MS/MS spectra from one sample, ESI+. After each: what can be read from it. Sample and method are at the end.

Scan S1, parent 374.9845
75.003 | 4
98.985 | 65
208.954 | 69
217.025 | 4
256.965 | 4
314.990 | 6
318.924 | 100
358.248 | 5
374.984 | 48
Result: Likely inorganic or metal-containing ion. Elutes at 0.9 min.

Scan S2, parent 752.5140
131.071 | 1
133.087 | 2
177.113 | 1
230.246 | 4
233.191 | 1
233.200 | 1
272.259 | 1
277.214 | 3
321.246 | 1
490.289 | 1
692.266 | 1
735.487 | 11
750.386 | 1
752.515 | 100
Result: Ion formula probably C38H74NO13+. This spectrum alone may not be enough to confirm it. Elutes at 1.1 min.
Assigned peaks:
- 752.515 = C38H74NO13+ precursor
- 735.487 = C38H71O13+ (NH3 lost)
- 490.289 = C20H44NO12+
- 272.259 = C16H34NO2+
- 233.191 = C16H25O+
- 177.113 = C8H17O4+
- 131.071 = C6H11O3+
Possible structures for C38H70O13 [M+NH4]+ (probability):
- CC(C)(C)CC(C)(C)c1ccc(OCCOCCOCCOCCOCCOCCOCCOCCOCCOCCOCCOCCO)cc1 0.17
- CCCCCCCCc1ccc(OCCOCCOCCOCCOCCOCCOCCOCCOCCOCCOCCOCCO)cc1 0.06
- none of these 0.77

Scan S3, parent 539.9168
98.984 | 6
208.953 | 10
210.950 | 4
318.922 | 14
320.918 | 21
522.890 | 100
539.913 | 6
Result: Likely inorganic or metal-containing ion. Elutes at 1.0 min.

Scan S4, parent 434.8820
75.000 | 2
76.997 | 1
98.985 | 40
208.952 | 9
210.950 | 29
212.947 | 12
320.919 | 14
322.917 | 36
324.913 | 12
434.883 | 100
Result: Likely inorganic or metal-containing ion. Elutes at 0.8 min.

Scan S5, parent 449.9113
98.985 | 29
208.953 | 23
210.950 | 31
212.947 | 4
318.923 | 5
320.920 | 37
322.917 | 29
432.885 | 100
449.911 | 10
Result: Likely inorganic or metal-containing ion. Elutes at 0.8 min.

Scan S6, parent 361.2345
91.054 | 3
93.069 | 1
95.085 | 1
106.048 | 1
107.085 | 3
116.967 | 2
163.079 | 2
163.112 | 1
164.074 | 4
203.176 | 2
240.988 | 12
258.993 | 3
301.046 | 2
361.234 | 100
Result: Ion formula probably C20H34NaO4+. Elutes at 1.4 min.

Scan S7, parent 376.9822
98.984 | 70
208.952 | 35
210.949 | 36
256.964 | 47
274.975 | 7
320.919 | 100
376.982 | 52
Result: Likely inorganic or metal-containing ion. Elutes at 0.9 min.

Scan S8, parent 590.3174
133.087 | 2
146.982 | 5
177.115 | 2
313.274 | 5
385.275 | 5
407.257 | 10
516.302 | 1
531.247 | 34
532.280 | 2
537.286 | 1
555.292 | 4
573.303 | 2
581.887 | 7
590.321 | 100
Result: A weak lead: LPC 22:6, C30H50NO7P, [M+Na]+. Elutes at 1.2 min.
Assigned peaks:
- 590.321 = C30H50NNaO7P+ precursor
- 531.247 = C27H41NaO7P+ (C3H9N lost)
- 385.275 = C25H37O3+
- 313.274 = C19H37O3+
- 146.982 = C2H5NaO4P+

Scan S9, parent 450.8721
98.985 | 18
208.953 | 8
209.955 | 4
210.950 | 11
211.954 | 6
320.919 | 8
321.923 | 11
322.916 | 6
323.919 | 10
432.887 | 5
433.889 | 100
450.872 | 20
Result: Composition C9H15Cl6NaO4P+; not identified further. This ion alone may not settle the call. Some main peaks are unassigned, so the spectrum may be mixed. Elutes at 0.9 min.

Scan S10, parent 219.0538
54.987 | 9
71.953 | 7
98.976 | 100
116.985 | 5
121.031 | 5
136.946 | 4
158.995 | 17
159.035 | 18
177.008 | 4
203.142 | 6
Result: Likely metal adduct ion. Elutes at 0.9 min.

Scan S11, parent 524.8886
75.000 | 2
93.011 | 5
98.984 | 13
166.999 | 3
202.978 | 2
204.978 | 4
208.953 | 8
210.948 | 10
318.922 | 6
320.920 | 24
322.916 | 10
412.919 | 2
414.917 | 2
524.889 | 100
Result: Likely inorganic or metal-containing ion. Elutes at 1.0 min.

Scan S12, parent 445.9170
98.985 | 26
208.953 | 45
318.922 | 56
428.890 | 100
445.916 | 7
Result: Likely Tris(1,3-dichloro-2-propyl) phosphate, O=P(OC(CCl)CCl)(OC(CCl)CCl)OC(CCl)CCl (C9H15Cl6O4P, [M+NH4]+). Elutes at 0.8 min.
Assigned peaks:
- 445.916 = C9H19Cl6NO4P+ precursor
- 428.890 = C9H16Cl6O4P+ (NH3 lost)
- 208.953 = C3H8Cl2O4P+
Possible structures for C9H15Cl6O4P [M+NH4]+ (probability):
- Tris(1,3-dichloro-2-propyl) phosphate, O=P(OC(CCl)CCl)(OC(CCl)CCl)OC(CCl)CCl 0.74
- tris(2,3-dichloropropyl) phosphate, O=P(OCC(Cl)CCl)(OCC(Cl)CCl)OCC(Cl)CCl 0.07
- none of these 0.19

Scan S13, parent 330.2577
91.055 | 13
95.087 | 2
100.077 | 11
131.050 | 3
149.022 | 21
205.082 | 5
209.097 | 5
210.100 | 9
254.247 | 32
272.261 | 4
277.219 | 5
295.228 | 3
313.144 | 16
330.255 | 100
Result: Fragments with one fitting formula: 100.077 C5H10NO+, 95.087 C7H11+, 91.055 C7H7+. Commonly read as 91.055 (benzyl or tropylium), though other structures fit. No formula scored well. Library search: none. Elutes at 0.9 min.

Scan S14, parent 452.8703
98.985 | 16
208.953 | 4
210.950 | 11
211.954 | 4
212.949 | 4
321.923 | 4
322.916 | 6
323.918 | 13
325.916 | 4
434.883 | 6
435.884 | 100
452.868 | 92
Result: Likely inorganic or metal-containing ion. Elutes at 0.9 min.

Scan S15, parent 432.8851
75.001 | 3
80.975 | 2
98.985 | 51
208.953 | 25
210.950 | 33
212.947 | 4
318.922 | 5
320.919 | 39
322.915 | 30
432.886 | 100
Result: Likely inorganic or metal-containing ion. Elutes at 0.8 min.

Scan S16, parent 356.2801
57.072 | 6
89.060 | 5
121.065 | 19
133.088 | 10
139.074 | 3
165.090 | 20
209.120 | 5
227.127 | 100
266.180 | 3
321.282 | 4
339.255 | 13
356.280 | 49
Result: Tentatively CC(C)(C)CC(C)(C)c1ccc(OCCOCCOCCO)cc1 (C20H34O4, [M+NH4]+). Elutes at 1.4 min.
Assigned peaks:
- 356.280 = C20H38NO4+ precursor
- 339.255 = C20H35O4+ (NH3 lost)
- 227.127 = C12H19O4+
- 121.065 = C8H9O+
Possible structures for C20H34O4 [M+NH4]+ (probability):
- CC(C)(C)CC(C)(C)c1ccc(OCCOCCOCCO)cc1 0.63
- CCCCCC(C)(C)c1ccc(OCCOCCOCCO)cc1 0.06
- none of these 0.31

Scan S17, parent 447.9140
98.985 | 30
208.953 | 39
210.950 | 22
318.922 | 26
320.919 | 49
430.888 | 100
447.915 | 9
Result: Likely inorganic or metal-containing ion. Elutes at 0.8 min.

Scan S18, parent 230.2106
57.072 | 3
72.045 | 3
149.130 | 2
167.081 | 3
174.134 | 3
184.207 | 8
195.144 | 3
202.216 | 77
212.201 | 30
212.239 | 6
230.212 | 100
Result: Ion formula probably C13H28NO2+. This spectrum alone may not be enough to confirm it. Elutes at 0.9 min.

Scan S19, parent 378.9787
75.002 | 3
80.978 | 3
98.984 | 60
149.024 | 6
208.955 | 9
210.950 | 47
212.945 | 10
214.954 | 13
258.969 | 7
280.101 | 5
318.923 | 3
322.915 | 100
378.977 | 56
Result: Likely inorganic or metal-containing ion. Elutes at 1.0 min.

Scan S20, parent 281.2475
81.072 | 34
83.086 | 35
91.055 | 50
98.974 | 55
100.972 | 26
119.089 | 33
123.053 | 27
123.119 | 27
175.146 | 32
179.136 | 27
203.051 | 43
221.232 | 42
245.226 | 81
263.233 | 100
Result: Neutral losses: 2 H2O to 245.226. Fragments with one fitting formula: 83.086 C6H11+. No formula scored well. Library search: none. Elutes at 0.9 min.

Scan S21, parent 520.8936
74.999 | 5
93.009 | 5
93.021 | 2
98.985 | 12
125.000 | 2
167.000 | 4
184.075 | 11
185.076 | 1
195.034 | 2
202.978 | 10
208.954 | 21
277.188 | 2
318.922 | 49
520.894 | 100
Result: Likely inorganic or metal-containing ion. Elutes at 1.1 min.

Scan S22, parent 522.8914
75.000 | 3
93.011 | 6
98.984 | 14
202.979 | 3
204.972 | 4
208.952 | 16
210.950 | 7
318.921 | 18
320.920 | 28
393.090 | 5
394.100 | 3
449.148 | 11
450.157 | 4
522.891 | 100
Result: Likely inorganic or metal-containing ion. Elutes at 1.0 min.

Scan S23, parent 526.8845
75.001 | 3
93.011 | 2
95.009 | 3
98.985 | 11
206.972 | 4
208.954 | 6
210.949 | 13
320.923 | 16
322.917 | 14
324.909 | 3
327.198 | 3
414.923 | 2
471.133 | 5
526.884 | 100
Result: Likely inorganic or metal-containing ion. Elutes at 1.0 min.

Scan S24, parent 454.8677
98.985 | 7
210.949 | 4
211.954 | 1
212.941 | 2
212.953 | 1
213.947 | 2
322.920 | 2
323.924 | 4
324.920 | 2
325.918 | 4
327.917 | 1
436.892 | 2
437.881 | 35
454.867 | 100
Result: Likely inorganic or metal-containing ion. Elutes at 0.9 min.

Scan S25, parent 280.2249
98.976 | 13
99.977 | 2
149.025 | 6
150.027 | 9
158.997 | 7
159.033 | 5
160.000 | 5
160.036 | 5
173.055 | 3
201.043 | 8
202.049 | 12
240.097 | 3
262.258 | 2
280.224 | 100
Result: No formula scored well. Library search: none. Elutes at 1.4 min.

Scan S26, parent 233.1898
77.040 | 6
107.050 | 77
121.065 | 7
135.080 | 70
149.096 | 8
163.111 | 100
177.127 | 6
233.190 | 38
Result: Composition C16H25O+; not identified further. Elutes at 1.3 min.
Assigned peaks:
- 233.190 = C16H25O+ precursor
- 177.127 = C12H17O+ (C4H8 lost)
- 149.096 = C10H13O+ (C6H12 lost)
- 135.080 = C9H11O+ (C7H14 lost)
- 121.065 = C8H9O+
- 107.050 = C7H7O+

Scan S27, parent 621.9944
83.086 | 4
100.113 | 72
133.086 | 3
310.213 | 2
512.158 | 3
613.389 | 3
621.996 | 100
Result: Fragments with one fitting formula: 100.113 C6H14N+, 83.086 C6H11+. No formula scored well. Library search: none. Elutes at 1.0 min.

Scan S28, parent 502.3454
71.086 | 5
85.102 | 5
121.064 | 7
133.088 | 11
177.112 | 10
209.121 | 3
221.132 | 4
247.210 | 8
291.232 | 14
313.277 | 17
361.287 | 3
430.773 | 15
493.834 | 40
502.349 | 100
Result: Fragments with one fitting formula: 71.086 C5H11+. No formula scored well. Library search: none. Elutes at 1.1 min.

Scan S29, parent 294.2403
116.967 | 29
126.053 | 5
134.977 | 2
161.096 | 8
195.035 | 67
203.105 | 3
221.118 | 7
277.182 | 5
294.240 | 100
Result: Composition C16H33NNaO2+; not identified further. This ion alone may not settle the call. Elutes at 1.1 min.

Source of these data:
Organism or sample type: Homo sapiens
Strain: HepG2
Material: cultured liver cells
Method: positive mode QTOF
Title: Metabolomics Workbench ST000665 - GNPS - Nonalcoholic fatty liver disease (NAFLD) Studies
